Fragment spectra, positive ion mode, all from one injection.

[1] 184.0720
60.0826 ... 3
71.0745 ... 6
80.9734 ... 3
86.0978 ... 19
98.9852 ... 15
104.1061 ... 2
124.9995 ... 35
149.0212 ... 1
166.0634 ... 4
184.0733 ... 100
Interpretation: Best ion formula, uncertain: C5H15NO4P+. Possibly formed in the source. Retention 6.3 min.

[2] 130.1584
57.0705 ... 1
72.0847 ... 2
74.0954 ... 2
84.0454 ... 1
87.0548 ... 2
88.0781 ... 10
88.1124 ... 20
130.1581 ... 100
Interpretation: Best ion formula, uncertain: C8H20N+. The call may need more than this one scan. (p = 0.74). Retention 2.7 min.
Peaks: 130.1581: C8H20N+ (precursor) | 88.1124: C5H14N+ (C3H6 lost) | 74.0954: C4H12N+ (C4H8 lost) | 57.0705: C4H9+ (C4H11N lost)

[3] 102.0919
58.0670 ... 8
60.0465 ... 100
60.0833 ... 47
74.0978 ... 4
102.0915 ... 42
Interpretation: Best ion formula, uncertain: C5H12NO+. Retention 6.8 min.

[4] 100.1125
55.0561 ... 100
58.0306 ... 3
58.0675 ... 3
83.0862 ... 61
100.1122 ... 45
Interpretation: Composition C6H14N+; not identified further. Retention 9.5 min.

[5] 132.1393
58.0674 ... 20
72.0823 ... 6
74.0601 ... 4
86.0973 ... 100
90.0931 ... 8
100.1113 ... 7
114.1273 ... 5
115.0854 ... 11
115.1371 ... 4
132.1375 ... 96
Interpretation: Losses from the precursor: C2H6O to 86.0973. Low-mass fragments fit 100.1113 C6H14N+. Retention 7.4 min.

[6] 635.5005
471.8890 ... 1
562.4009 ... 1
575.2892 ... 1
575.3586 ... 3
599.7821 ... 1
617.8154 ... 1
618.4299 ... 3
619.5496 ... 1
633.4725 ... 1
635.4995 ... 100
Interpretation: Composition C37H72KO5+; not identified further. Another ion of the same compound would help confirm this. Retention 8.5 min.

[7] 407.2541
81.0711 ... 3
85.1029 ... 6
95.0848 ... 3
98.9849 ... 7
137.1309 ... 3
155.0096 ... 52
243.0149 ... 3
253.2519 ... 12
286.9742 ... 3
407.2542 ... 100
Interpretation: Candidate ion formulas, none certain: C20H40O6P+, score 0.13. Low-mass fragments fit 95.0848 C7H11+. Retention 6.9 min.

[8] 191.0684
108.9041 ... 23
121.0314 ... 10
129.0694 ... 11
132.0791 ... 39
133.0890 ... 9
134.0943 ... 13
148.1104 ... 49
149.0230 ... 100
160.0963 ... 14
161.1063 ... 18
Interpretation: Low-mass fragments fit 129.0694 C10H9+. Retention 8.1 min.

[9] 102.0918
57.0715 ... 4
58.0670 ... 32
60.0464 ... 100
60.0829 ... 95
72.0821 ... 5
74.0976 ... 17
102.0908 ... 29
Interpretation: Best ion formula, uncertain: C5H12NO+. Retention 8.7 min.

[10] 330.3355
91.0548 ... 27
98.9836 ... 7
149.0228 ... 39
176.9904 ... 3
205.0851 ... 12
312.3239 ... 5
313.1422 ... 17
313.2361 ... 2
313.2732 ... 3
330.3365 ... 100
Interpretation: Best ion formula, uncertain: C20H44NO2+. Retention 2.8 min.

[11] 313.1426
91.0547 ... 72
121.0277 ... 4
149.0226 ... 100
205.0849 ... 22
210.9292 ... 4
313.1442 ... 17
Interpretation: Likely Benzyl butyl phthalate, CCCCOC(=O)c1ccccc1C(=O)OCc1ccccc1 or a close isomer (C19H20O4, [M+H]+). (p = 0.81). Retention 6.7 min.
Peaks: 313.1442: C19H21O4+ (precursor) | 205.0849: C12H13O3+ | 149.0226: C8H5O3+ | 91.0547: C7H7+
Possible structures for C19H20O4 [M+H]+ (probability): Benzyl butyl phthalate, CCCCOC(=O)c1ccccc1C(=O)OCc1ccccc1 (0.45) | something else (0.55)

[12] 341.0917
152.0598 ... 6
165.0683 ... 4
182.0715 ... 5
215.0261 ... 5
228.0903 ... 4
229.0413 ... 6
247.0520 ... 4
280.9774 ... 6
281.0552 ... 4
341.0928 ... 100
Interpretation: Best ion formula, uncertain: C19H18O4P+. Retention 7.6 min.

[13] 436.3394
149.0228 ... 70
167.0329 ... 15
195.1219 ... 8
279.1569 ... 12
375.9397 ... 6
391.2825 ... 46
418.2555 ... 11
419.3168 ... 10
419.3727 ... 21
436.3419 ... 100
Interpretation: Ion C26H46NO4+, likely [M+NH4]+ of C26H42O4; structure open. Class: Benzene and substituted derivatives. A better scan would help confirm this. (p = 0.83). Retention 3.3 min.
Peaks: 436.3419: C26H46NO4+ (precursor) | 391.2825: C24H39O4+ (C2H7N lost) | 279.1569: C16H23O4+ | 167.0329: C8H7O4+ | 149.0228: C8H5O3+

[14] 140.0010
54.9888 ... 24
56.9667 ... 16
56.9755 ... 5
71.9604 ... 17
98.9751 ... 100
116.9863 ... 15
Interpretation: Reads as inorganic or metal-containing ion. (p = 0.80). Retention 7.7 min.

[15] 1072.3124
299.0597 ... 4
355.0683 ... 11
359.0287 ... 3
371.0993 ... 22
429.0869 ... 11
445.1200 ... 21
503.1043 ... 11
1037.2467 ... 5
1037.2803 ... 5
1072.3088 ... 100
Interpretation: Reads as siloxane background ion. (p = 0.95). Retention 7.7 min.

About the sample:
Preparation in this study: Serum lipid extraction.
Method: LC-QTOF positive mode
Run type: standard
Material: lipid standards
Project: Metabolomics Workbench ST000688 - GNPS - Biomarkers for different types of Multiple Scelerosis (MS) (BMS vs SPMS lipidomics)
